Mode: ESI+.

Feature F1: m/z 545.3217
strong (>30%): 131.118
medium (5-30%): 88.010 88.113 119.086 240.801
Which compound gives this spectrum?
Candidate ion formulas, none certain: C30H45N2O7+ 0.55. If C30H45N2O7+: fragments: 131.118 C6H15N2O+, 119.086 C9H11+, 88.113 C5H14N+. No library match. tR 79 s. Collision energy 30.

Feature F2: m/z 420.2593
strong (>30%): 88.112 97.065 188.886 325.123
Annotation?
Best ion formula, uncertain: C20H38NO8+. A better scan would help confirm this. tR 80 s. Collision energy 30.
Peaks: 88.112 C5H14N+; 97.065 C6H9O+

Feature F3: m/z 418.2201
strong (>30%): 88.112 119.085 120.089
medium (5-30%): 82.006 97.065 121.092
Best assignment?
Fragments with one fitting formula: 119.085 C9H11+, 97.065 C6H9O+, 88.112 C5H14N+. Formula: undetermined. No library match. The spectrum may be mixed. tR 79 s. Collision energy 30.

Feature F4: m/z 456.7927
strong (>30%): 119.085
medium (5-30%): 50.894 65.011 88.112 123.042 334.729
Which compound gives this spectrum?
Fragments with one fitting formula: 119.085 C9H11+, 88.112 C5H14N+. Formula: undetermined. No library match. The spectrum may be mixed. tR 80 s. Collision energy 30.

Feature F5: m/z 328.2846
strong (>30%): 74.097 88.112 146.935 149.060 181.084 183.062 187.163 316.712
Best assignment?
Best ion formula, uncertain: C19H38NO3+. The spectrum may be mixed. tR 80 s. Collision energy 30.

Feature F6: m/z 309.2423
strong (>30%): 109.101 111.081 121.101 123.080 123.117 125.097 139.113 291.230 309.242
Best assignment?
Composition C19H33O3+; not identified further. The spectrum may be mixed. tR 81 s. Collision energy 30.
Peaks: 109.101 C8H13+; 111.081 C7H11O+; 121.101 C9H13+; 123.080 C8H11O+; 123.117 C9H15+; 309.242 C19H33O3+ (precursor)
Structure candidates for C19H32O3 [M+H]+, most likely first: 10-(3,4-dimethyl-5-propylfuran-2-yl)decanoic acid, CCCc1oc(CCCCCCCCCC(=O)O)c(C)c1C, p=0.11; 11-(5-ethyl-3,4-dimethylfuran-2-yl)undecanoic acid, CCc1oc(CCCCCCCCCCC(=O)O)c(C)c1C, p=0.04; 3-Methyl-5-propyl-2-furanundecanoic acid, CCCc1cc(C)c(CCCCCCCCCCC(=O)O)o1, p=0.03; something else, p=0.82

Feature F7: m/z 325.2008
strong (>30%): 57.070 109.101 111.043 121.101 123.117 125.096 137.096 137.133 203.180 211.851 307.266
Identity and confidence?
C18H29O5+; most likely C18H28O5 as [M+H]+. No structure assigned. The spectrum may be mixed. tR 83 s. Collision energy 30.
Peaks: 57.070 C4H9+; 109.101 C8H13+; 111.043 C6H7O2+; 121.101 C9H13+; 123.117 C9H15+; 125.096 C8H13O+; 137.096 C9H13O+; 137.133 C10H17+; 203.180 C15H23+
Structure candidates for C18H28O5 [M+H]+, most likely first: Hymeglusin, CC(=CC(=O)O)C=C(C)CC(C)CCCCC1OC(=O)C1CO, p=0.29; CC(C)=CCCC(C)=CCCC(C)=CCOC(C(=O)O)C(=O)O, p=0.07; CC1CCC(O)(C(C)C)C2C=C(COC(=O)CC(=O)O)CCC12, p=0.05; something else, p=0.59

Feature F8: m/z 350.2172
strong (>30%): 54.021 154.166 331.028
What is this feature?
Best ion formula, uncertain: C16H32NO7+. A better scan would help confirm this. Much of the strong signal is not assigned to this ion. tR 80 s. Collision energy 30.

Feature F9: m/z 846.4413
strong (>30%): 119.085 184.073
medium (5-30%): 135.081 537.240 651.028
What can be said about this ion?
Fragments with one fitting formula: 135.081 C9H11O+, 119.085 C9H11+. Formula: undetermined. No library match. tR 80 s. Collision energy 30.

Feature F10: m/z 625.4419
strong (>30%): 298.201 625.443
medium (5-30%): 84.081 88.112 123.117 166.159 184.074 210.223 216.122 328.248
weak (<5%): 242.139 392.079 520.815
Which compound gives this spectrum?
Fragments with one fitting formula: 166.159 C11H20N+, 123.117 C9H15+, 88.112 C5H14N+, 84.081 C5H10N+. Often a marker: 84.081 (lysine or pipecolate immonium); isomers are possible. Formula: undetermined. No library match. tR 82 s. Collision energy 30.

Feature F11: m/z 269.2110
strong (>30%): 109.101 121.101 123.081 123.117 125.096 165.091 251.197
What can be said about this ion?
Best ion formula, uncertain: C16H29O3+. The spectrum may be mixed. tR 82 s. Collision energy 30.
Peaks: 109.101 C8H13+; 121.101 C9H13+; 123.081 C8H11O+; 123.117 C9H15+; 125.096 C8H13O+

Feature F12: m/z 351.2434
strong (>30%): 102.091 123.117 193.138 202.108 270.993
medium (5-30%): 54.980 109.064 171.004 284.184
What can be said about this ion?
Fragments with one fitting formula: 123.117 C9H15+, 109.064 C7H9O+, 102.091 C5H12NO+. Formula: undetermined. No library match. The spectrum may be mixed. tR 80 s. Collision energy 30.

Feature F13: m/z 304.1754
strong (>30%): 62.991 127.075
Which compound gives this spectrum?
Best ion formula, uncertain: C14H26NO6+. A better scan would help confirm this. The spectrum may be mixed. tR 81 s. Collision energy 30.
Peaks: 127.075 C7H11O2+

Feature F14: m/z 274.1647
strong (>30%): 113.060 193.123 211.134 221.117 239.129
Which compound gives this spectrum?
Best ion formula, uncertain: C13H24NO5+. tR 81 s. Collision energy 30.

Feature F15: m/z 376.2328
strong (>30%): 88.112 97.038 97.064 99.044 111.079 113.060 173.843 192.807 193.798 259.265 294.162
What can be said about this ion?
Best ion formula, uncertain: C18H34NO7+. A better scan would help confirm this. tR 81 s. Collision energy 30.
Peaks: 88.112 C5H14N+; 97.064 C6H9O+; 99.044 C5H7O2+; 111.079 C7H11O+; 113.060 C6H9O2+

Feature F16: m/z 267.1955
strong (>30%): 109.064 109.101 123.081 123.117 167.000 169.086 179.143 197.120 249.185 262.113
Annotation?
Best ion formula, uncertain: C16H27O3+. The spectrum may be mixed. tR 82 s. Collision energy 30.
Peaks: 109.064 C7H9O+; 109.101 C8H13+; 123.081 C8H11O+; 123.117 C9H15+; 169.086 C9H13O3+ loss of C7H14; 179.143 C12H19O+ loss of C4H8O2

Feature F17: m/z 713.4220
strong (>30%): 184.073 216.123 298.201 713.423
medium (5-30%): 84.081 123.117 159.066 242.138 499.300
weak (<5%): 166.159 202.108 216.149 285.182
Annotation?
Fragments with one fitting formula: 123.117 C9H15+, 84.081 C5H10N+. Formula: undetermined. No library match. tR 82 s. Collision energy 30.

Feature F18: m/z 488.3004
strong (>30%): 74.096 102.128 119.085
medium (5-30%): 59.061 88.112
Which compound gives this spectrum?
Best ion formula, uncertain: C28H42NO6+. A better scan would help confirm this. The spectrum may be mixed. tR 81 s. Collision energy 30.
Peaks: 74.096 C4H12N+; 88.112 C5H14N+; 102.128 C6H16N+; 119.085 C9H11+

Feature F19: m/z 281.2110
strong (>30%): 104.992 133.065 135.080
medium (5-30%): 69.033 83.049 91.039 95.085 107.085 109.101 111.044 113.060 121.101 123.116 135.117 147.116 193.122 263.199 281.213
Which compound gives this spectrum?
Best ion formula, uncertain: C17H29O3+. The spectrum may be mixed. tR 79 s. Collision energy 30.
Peaks: 69.033 C4H5O+; 83.049 C5H7O+; 91.039 C3H7O3+; 95.085 C7H11+; 107.085 C8H11+; 109.101 C8H13+; 111.044 C6H7O2+; 113.060 C6H9O2+; 121.101 C9H13+; 123.116 C9H15+; 133.065 C9H9O+; 135.080 C9H11O+; 135.117 C10H15+; 147.116 C11H15+; 193.122 C12H17O2+ loss of C5H12O; 263.199 C17H27O2+ loss of H2O; 281.213 C17H29O3+ (precursor)

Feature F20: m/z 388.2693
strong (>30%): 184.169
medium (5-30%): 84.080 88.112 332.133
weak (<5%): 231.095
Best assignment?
Candidate ion formulas, none certain: C20H38NO6+ 0.76. If C20H38NO6+: fragment formulas: 184.169 C11H22NO+, 88.112 C5H14N+, 84.080 C5H10N+. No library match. The spectrum may be mixed. tR 83 s. Collision energy 30.

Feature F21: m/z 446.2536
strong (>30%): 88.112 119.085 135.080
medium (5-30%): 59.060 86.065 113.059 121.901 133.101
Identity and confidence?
Composition C25H36NO6+; not identified further. A better scan would help confirm this. The spectrum may be mixed. tR 81 s. Collision energy 30.
Peaks: 113.059 C6H9O2+; 119.085 C9H11+; 133.101 C10H13+; 135.080 C9H11O+

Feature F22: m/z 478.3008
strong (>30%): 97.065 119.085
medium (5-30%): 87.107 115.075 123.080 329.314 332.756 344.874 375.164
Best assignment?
Candidate ion formulas, none certain: C23H44NO9+ 0.66. If C23H44NO9+: fragment formulas: 123.080 C8H11O+, 119.085 C9H11+, 115.075 C6H11O2+, 97.065 C6H9O+. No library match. The spectrum may be mixed. tR 83 s. Collision energy 30.

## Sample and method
Sample origin: Caenorhabditis elegans
Instrument: Thermo Orbitrap ID-X Tribrid
Sample: material: whole worms (day 1 adults); method: positive mode lipidomics, C18; time: day 1 adult; medium: NGM plates with OP50, 51 mM NaCl; genotype: osm-8(dr170) ptr-23(dr180) double mutant; chromatography: Reversed phase; Thermo Accucore Vanquish C18+ UHPLC (100 x 2.1mm, 1.5um)
Project: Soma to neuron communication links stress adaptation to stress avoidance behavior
